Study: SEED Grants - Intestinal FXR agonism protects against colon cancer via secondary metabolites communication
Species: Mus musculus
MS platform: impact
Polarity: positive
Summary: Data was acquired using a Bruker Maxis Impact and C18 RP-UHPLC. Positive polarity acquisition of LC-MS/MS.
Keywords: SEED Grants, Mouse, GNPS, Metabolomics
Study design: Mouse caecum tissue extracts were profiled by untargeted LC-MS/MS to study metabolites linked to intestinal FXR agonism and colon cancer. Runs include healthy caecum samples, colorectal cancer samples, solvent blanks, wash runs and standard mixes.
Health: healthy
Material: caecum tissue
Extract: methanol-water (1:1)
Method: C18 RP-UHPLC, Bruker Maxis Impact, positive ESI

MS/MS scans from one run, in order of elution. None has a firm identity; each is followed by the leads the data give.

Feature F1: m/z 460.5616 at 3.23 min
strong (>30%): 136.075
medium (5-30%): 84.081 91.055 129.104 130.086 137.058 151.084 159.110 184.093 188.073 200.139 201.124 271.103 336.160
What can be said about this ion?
Low-mass fragments fit 130.086 C6H12NO2+, 91.055 C7H7+, 84.081 C5H10N+. Possible markers: 91.055 (benzyl or tropylium), 84.081 (lysine or pipecolate immonium). No confident formula. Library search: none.

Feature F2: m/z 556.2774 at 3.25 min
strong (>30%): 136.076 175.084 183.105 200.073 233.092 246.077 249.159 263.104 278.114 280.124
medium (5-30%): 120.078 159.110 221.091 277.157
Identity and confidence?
Low-mass fragments fit 136.076 C8H10NO+. Possible markers: 136.076 (tyrosine immonium). No confident formula. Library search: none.

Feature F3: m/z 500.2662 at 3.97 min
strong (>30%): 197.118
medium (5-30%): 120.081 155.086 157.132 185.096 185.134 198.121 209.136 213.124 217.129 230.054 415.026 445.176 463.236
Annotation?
Low-mass fragments fit 155.086 C12H11+. No confident formula. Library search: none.

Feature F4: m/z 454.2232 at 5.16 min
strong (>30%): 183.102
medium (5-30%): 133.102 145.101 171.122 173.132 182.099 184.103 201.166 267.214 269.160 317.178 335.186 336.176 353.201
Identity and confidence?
Low-mass fragments fit 173.132 C13H17+, 145.101 C11H13+, 133.102 C10H13+. No confident formula. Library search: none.

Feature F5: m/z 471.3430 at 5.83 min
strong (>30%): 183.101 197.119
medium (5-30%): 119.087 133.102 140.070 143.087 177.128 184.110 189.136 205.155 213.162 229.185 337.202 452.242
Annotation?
Tentative composition C28H48NaO4+.

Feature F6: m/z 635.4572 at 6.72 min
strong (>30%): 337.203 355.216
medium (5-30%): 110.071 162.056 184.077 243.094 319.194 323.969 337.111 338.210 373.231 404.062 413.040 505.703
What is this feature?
Low-mass fragments fit 110.071 C5H8N3+. No confident formula. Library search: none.
